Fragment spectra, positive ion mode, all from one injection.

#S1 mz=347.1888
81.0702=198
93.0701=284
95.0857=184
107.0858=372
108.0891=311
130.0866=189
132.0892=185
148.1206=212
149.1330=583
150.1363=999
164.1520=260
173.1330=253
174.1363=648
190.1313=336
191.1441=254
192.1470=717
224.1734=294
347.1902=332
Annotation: Fragments with one fitting formula: 173.1330 C13H17+, 149.1330 C11H17+, 130.0866 C6H12NO2+, 107.0858 C8H11+, 95.0857 C7H11+, 93.0701 C7H9+, 81.0702 C6H9+. Formula: undetermined. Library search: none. Elutes at 444 s.

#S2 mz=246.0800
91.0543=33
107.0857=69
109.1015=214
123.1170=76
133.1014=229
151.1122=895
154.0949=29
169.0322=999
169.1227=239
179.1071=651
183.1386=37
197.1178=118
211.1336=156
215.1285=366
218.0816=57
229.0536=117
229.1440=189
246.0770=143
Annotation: Precursor loses NH3 to 229.0536. Fragments with one fitting formula: 151.1122 C10H15O+, 123.1170 C9H15+, 109.1015 C8H13+, 107.0857 C8H11+. Formula: undetermined. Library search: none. Elutes at 446 s.

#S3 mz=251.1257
81.0702=76 <C6H9+>
93.0702=88 <C7H9+>
95.0857=86 <C7H11+>
97.0650=127 <C6H9O+>
105.0702=59 <C8H9+>
107.0858=82 <C8H11+>
109.0651=65 <C7H9O+>
121.1016=66 <C9H13+>
131.0859=67 <C10H11+>
139.1120=67 <C9H15O+>
145.1016=77 <C11H13+>
149.0965=59 <C10H13O+>
173.0966=66 <C12H13O+ (H7NaO3 lost)>
177.0918=65 <C11H13O2+ (CH7NaO2 lost)>
191.1073=113 <C12H15O2+ (H5NaO2 lost)>
219.1015=73
233.1539=69
251.1260=999 <precursor>
Annotation: Ion C12H20NaO4+, likely [M+Na]+ of C12H20O4; structure open. (p = 0.88). Elutes at 450 s.

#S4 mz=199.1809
79.0546=44 <C6H7+>
81.0702=40 <C6H9+>
83.0858=95 <C6H11+>
93.0701=79 <C7H9+>
100.0759=759 <C5H10NO+ (C6H13N lost)>
105.0701=57 <C8H9+ (C3H14N2O lost)>
107.0858=287 <C8H11+ (C3H12N2O lost)>
109.0651=77 <C7H9O+ (C4H14N2 lost)>
117.1025=64 <C5H13N2O+ (C6H10 lost)>
121.1014=307 <C9H13+ (C2H10N2O lost)>
125.0965=37 <C8H13O+ (C3H10N2 lost)>
131.0858=32
139.1122=51 <C9H15O+ (C2H8N2 lost)>
149.0965=248
157.1016=31
167.1069=69
181.1228=56
199.1809=999 <precursor>
Annotation: Ion C11H23N2O+, likely [M+H]+ of C11H22N2O; structure open. (p = 0.87). Elutes at 451 s.

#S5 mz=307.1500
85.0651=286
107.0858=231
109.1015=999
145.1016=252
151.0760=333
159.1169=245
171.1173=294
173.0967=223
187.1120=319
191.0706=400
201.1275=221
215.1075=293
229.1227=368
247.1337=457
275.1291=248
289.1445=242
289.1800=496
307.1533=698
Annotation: Fragments with one fitting formula: 171.1173 C13H15+, 151.0760 C9H11O2+, 145.1016 C11H13+, 109.1015 C8H13+, 107.0858 C8H11+, 85.0651 C5H9O+. Formula: undetermined. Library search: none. Elutes at 452 s.

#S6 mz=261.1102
85.0651=52 <C5H9O+>
95.0494=30 <C6H7O+>
105.0704=32 <C8H9+>
107.0857=48 <C8H11+>
119.0859=28 <C9H11+>
123.0445=30 <C7H7O2+>
127.0756=40 <C7H11O2+>
133.1015=123 <C10H13+>
137.0600=52 <C8H9O2+>
151.1122=33 <C10H15O+>
159.0810=27 <C11H11O+>
161.0965=62 <C11H13O+>
173.0966=32 <C12H13O+ (CH5NaO3 lost)>
179.1070=126 <C11H15O2+ (C2H3NaO2 lost)>
201.1278=37
211.1333=42
243.1376=30
261.1102=999 <precursor>
Annotation: Ion C13H18NaO4+, likely [M+Na]+ of C13H18O4; structure open. (p = 0.89). Elutes at 452 s.

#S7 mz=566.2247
81.0700=76 <C6H9+>
89.0599=321 <C4H9O2+>
95.0164=76
95.0494=101 <C6H7O+>
95.0855=51 <C7H11+>
99.0443=94 <C5H7O2+>
119.0859=122 <C9H11+>
133.1013=83 <C10H13+>
147.0474=156
149.0238=999 <C8H5O3+>
184.0745=83
193.0505=220 <C10H9O4+>
195.0506=164 <C6H11O7+>
207.0658=234 <C11H11O4+>
225.0426=207 <C13H7NO3+•>
251.0596=98
295.1175=339 <C15H19O6+>
447.3472=110
Annotation: Tentative composition C27H36NO12+. Another ion of the same compound would help confirm this. (p = 0.70). Elutes at 453 s.

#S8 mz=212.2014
81.0704=282 <C6H9+>
83.0859=498 <C6H11+>
95.0858=471 <C7H11+>
97.1015=663 <C7H13+>
100.0760=256 <C5H10NO+>
107.0857=250 <C8H11+>
109.1013=213 <C8H13+>
111.1170=224 <C8H15+>
114.0913=190 <C6H12NO+ (C7H14 lost)>
121.1016=339
134.1048=218
135.1174=258 <C10H15+ (C3H11NO lost)>
152.0708=204
152.1163=381
177.1644=783 <C13H21+ (H2O + NH3 lost)>
180.1122=344
195.1749=506 <C13H23O+ (NH3 lost)>
212.2022=999 <precursor>
Annotation: Tentatively the lipid FA 13:1 amide (C13H25NO, [M+H]+). (p = 0.58). Elutes at 453 s.

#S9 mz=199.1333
79.0546=130 <C6H7+>
81.0702=101 <C6H9+>
93.0701=197 <C7H9+>
95.0857=64 <C7H11+>
100.0759=177
105.0702=196 <C8H9+ (C3H10O3 lost)>
107.0858=978 <C8H11+ (C3H8O3 lost)>
109.0651=263 <C7H9O+ (C4H10O2 lost)>
111.0443=94 <C6H7O2+ (C5H12O lost)>
121.1014=999 <C9H13+ (C2H6O3 lost)>
125.0963=119 <C8H13O+ (C3H6O2 lost)>
131.0859=125 <C10H11+ (CH8O3 lost)>
139.1121=125 <C9H15O+ (C2H4O2 lost)>
149.0965=872 <C10H13O+ (CH6O2 lost)>
157.1016=145
167.1071=292 <C10H15O2+ (CH4O lost)>
171.1170=82
181.1227=251 <C11H17O2+ (H2O lost)>
Annotation: Ion C11H19O3+, likely [M+H]+ of C11H18O3; structure open. (p = 0.86). Elutes at 454 s.

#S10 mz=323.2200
81.0702=114 <C6H9+>
95.0857=130 <C7H11+>
105.0701=100 <C8H9+>
107.0858=143 <C8H11+>
117.0701=190 <C9H9+>
119.0857=124 <C9H11+>
123.0807=101 <C8H11O+>
131.0858=200 <C10H11+>
133.1014=117 <C10H13+>
145.1014=153 <C11H13+>
149.0963=100 <C10H13O+>
157.1014=112 <C12H13+>
159.1171=194 <C12H15+>
171.1170=176 <C13H15+>
175.1121=141 <C12H15O+>
255.1747=155 <C18H23O+ (CH8O3 lost)>
273.1850=130 <C18H25O2+ (CH6O2 lost)>
323.2219=999 <precursor>
Annotation: Tentative composition C19H31O4+. (p = 0.79). Elutes at 456 s.

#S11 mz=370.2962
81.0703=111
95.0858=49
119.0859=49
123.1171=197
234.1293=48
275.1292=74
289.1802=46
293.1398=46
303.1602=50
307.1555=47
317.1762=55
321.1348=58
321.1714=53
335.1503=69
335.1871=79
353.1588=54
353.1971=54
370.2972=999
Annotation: Tentative composition C21H40NO4+. Elutes at 457 s.

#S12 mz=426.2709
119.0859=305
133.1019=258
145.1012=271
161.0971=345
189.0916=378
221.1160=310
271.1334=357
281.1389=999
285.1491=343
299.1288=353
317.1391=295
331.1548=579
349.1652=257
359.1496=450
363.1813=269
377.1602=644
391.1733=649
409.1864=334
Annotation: Fragments with one fitting formula: 145.1012 C11H13+, 133.1019 C10H13+, 119.0859 C9H11+. Formula: undetermined. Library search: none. Elutes at 459 s.

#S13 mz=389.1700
95.0858=79 <C7H11+>
107.0861=90 <C8H11+>
109.0652=69 <C7H9O+>
119.0857=80 <C9H11+>
121.1015=72 <C9H13+>
133.1014=91 <C10H13+>
145.1015=75 <C11H13+>
200.0944=80
211.1124=75 <C15H15O+>
227.1185=156 <C14H15N2O+>
255.1136=855 <C15H15N2O2+>
283.1079=536 <C16H15N2O3+>
287.1395=999 <C16H19N2O3+>
297.1218=94
315.1336=295 <C17H19N2O4+ (C3H6O2 lost)>
329.1495=399 <C18H21N2O4+ (C2H4O2 lost)>
357.1413=175
361.1767=412 <C19H25N2O5+ (CO lost)>
Annotation: Ion C20H25N2O6+, likely [M+H]+ of C20H24N2O6; structure open. (p = 0.89). Elutes at 462 s.

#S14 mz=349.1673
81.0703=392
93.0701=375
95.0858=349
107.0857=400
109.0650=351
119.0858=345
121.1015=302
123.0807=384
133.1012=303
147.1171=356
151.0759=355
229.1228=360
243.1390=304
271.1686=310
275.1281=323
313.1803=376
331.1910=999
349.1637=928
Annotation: Fragments with one fitting formula: 151.0759 C9H11O2+, 147.1171 C11H15+, 133.1012 C10H13+, 123.0807 C8H11O+, 121.1015 C9H13+, 119.0858 C9H11+, 109.0650 C7H9O+, 107.0857 C8H11+, 95.0858 C7H11+, 93.0701 C7H9+, 81.0703 C6H9+. Formula: undetermined. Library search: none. Elutes at 462 s.

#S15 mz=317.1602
93.0701=94 <C7H9+>
95.0857=80 <C7H11+>
97.0650=229 <C6H9O+>
99.0443=309 <C5H7O2+>
109.1013=120 <C8H13+>
119.0859=82 <C9H11+>
123.0442=120 <C7H7O2+>
137.0965=80 <C9H13O+>
141.0549=968 <C7H9O3+>
159.0657=327 <C7H11O4+>
187.0605=857 <C8H11O5+>
197.1174=175 <C11H17O3+>
225.1104=99
239.1269=165
243.1230=999 <C12H19O5+ (C3H6O2 lost)>
257.1379=286 <C13H21O5+ (C2H4O2 lost)>
285.1323=162
299.2003=100
Annotation: Ion C15H25O7+, likely [M+H]+ of C15H24O7; structure open. (p = 0.89). Elutes at 463 s.

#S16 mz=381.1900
81.0702=424 <C6H9+>
93.0702=497 <C7H9+>
95.0858=446 <C7H11+>
107.0858=634 <C8H11+>
119.0859=383 <C9H11+>
121.1015=367 <C9H13+>
133.1016=393 <C10H13+>
149.1329=594 <C11H17+>
150.1361=811
173.1328=372 <C13H17+>
174.1361=592
189.1281=423 <C13H17O+>
190.1311=799
191.1433=397 <C13H19O+>
192.1469=647
224.1737=497
345.1951=999
381.1926=485 <precursor>
Annotation: Ion C20H29O7+, likely [M+H]+ of C20H28O7; structure open. A better scan would help confirm this. (p = 0.87). Elutes at 465 s.

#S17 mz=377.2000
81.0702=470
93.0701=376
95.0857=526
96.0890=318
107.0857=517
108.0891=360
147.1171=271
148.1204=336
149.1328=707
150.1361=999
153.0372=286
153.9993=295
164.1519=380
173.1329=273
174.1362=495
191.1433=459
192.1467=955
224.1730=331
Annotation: Fragments with one fitting formula: 173.1329 C13H17+, 149.1328 C11H17+, 147.1171 C11H15+, 107.0857 C8H11+, 95.0857 C7H11+, 93.0701 C7H9+, 81.0702 C6H9+. Formula: undetermined. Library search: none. Elutes at 468 s.

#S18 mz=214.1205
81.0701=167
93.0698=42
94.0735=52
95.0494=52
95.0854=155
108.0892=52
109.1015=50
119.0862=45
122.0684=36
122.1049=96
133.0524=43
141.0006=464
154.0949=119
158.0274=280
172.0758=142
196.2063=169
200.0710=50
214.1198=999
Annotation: The ion is C12H17NNaO+. Another ion of the same compound would help confirm this. Elutes at 469 s.

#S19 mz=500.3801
81.0701=58 <C6H9+>
95.0494=54 <C6H7O+>
99.0807=71 <C6H11O+>
105.0700=58 <C8H9+>
107.0857=58 <C8H11+>
109.0649=54 <C7H9O+>
115.0755=168 <C6H11O2+>
117.0912=999 <C6H13O2+>
123.0807=79 <C8H11O+>
133.1016=52 <C10H13+>
145.0862=68 <C7H13O3+>
161.0965=52 <C11H13O+>
175.1332=442 <C9H19O3+>
233.1749=205 <C12H25O4+>
405.1906=57
433.1859=63
447.3476=108
483.3517=57
Annotation: Likely PPG (8), CC(O)COC(C)COC(C)COC(C)COC(C)COC(C)COC(C)COC(C)CO or a close isomer (C24H50O9, [M+NH4]+). Class: Organooxygen compounds. (p = 0.81). Elutes at 471 s.
Candidates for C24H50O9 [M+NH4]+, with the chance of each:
PPG (8), CC(O)COC(C)COC(C)COC(C)COC(C)COC(C)COC(C)COC(C)CO: 21%
other: 79%

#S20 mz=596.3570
89.0600=22
93.0704=36 <C7H9+>
107.0859=20 <C8H11+>
115.0872=44 <C5H11N2O+>
130.0657=21 <C9H8N+>
140.0825=55 <C6H10N3O+>
158.0928=94 <C6H12N3O2+>
159.0925=117 <C10H11N2+>
211.1236=19 <C14H15N2+>
255.1454=149 <C11H19N4O3+>
272.1729=57 <C11H22N5O3+>
297.1963=102 <C19H25N2O+>
325.1921=22 <C20H25N2O2+>
447.3480=22 <C29H43N4+>
454.2836=18
551.3335=48 <C30H43N6O4+ (CH3NO lost)>
579.3286=40 <C31H43N6O5+ (NH3 lost)>
596.3577=999 <precursor>
Annotation: Ion C31H46N7O5+, likely [M+H]+ of C31H45N7O5; structure open. (p = 0.77). Elutes at 471 s.
Candidates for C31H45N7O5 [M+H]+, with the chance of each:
kahalalide D, CC(C)CCCC1CC(=O)NC(Cc2c[nH]c3ccccc23)C(=O)N2CCCC2C(=O)NC(CCCN=C(N)N)C(=O)O1: 58%
CC(C)CCC=CCC(=O)NC(Cc1c[nH]c2ccccc12)C(=O)N1CCCC1C(=O)NC(CCCNC(=N)N)C(=O)O (in silico): 3%
other: 39%

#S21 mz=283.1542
83.0858=177 <C6H11+>
85.0286=211 <C4H5O2+>
107.0857=451 <C8H11+>
121.1014=67 <C9H13+>
125.0963=999 <C8H13O+>
139.0756=144 <C8H11O2+>
139.1119=89 <C9H15O+>
141.0548=233 <C7H9O3+>
145.1014=152 <C11H13+>
149.0600=280 <C9H9O2+>
163.1119=46 <C11H15O+>
165.0913=141 <C10H13O2+>
181.1226=424 <C11H17O2+>
187.1120=115 <C13H15O+ (C2H8O4 lost)>
191.1070=63 <C12H15O2+ (C3H8O3 lost)>
205.1227=236 <C13H17O2+ (C2H6O3 lost)>
223.1333=671 <C13H19O3+ (C2H4O2 lost)>
233.1180=47 <C14H17O3+ (CH6O2 lost)>
Annotation: Ion C15H23O5+, likely [M+H]+ of C15H22O5; structure open. (p = 0.89). Elutes at 475 s.

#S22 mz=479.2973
81.0703=84 <C6H9+>
83.0496=71 <C5H7O+>
88.0395=93 <C3H6NO2+>
93.0699=92 <C7H9+>
95.0855=120 <C7H11+>
100.0394=554 <C4H6NO2+>
107.0858=109 <C8H11+>
109.0653=70 <C7H9O+>
109.1016=120 <C8H13+>
130.0500=72 <C5H8NO3+>
134.0451=176 <C4H8NO4+>
180.0294=199 <C8H6NO4+>
198.0402=157 <C8H8NO5+>
264.2326=87 <C17H30NO+>
282.2426=142 <C17H32NO2+>
328.2487=98 <C18H34NO4+>
346.2593=423 <C18H36NO5+>
479.2980=999 <precursor>
Annotation: Tentative composition C22H43N2O9+. (p = 0.53). Elutes at 475 s.

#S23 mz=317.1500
81.0702=127 <C6H9+>
93.0701=192 <C7H9+>
107.0859=133 <C8H11+>
109.1013=236 <C8H13+>
119.0857=148 <C9H11+>
139.0756=174 <C8H11O2+>
161.0965=139 <C11H13O+>
171.1169=120 <C13H15+>
179.0706=117 <C10H11O3+>
194.0813=163 <C10H12NO3+>
215.1210=214
228.0898=146 <C13H12N2O2+•>
243.1140=416 <C14H15N2O2+ (C3H6O2 lost)>
257.1284=414 <C15H17N2O2+ (C2H4O2 lost)>
285.1234=999 <C16H17N2O3+ (CH4O lost)>
289.1546=198 <C16H21N2O3+ (CO lost)>
299.1640=113
317.1456=345
Annotation: Ion C17H21N2O4+, likely [M+H]+ of C17H20N2O4; structure open. (p = 0.70). Elutes at 476 s.

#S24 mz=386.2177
93.0701=54 <C7H9+>
95.0859=53 <C7H11+>
133.0649=82 <C9H9O+>
161.0965=57 <C11H13O+>
164.1071=115 <C10H14NO+>
171.1171=79 <C13H15+>
206.1544=817 <C13H20NO+>
224.1650=999 <C13H22NO2+>
259.1331=65 <C16H19O3+>
273.1490=72 <C17H21O3+>
277.1441=54 <C16H21O4+>
291.1593=99 <C17H23O4+ (C2H9NO3 lost)>
294.1704=99 <C16H24NO4+ (C3H8O3 lost)>
301.1435=53 <C18H21O4+ (CH11NO3 lost)>
319.1543=106 <C18H23O5+ (CH9NO2 lost)>
337.1279=76
337.1648=79 <C18H25O6+ (CH7NO lost)>
351.1775=53
Annotation: Ion C19H32NO7+, likely [M+H]+ of C19H31NO7; structure open. (p = 0.88). Elutes at 478 s.

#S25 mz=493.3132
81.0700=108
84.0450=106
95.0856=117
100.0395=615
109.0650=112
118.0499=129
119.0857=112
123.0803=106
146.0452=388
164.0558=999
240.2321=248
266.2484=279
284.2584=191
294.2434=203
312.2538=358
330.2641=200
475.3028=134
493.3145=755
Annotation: Precursor loses H2O to 475.3028. Fragments with one fitting formula: 146.0452 C5H8NO4+, 123.0803 C8H11O+, 119.0857 C9H11+, 118.0499 C4H8NO3+, 109.0650 C7H9O+, 100.0395 C4H6NO2+, 95.0856 C7H11+, 84.0450 C4H6NO+, 81.0700 C6H9+. Formula: undetermined. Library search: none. Elutes at 481 s.

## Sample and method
Source given for the study: environmental samples
Instrument: Q Exactive
Setting: coral reef, Moorea
Extract: solid-phase extraction (PPL)
Material: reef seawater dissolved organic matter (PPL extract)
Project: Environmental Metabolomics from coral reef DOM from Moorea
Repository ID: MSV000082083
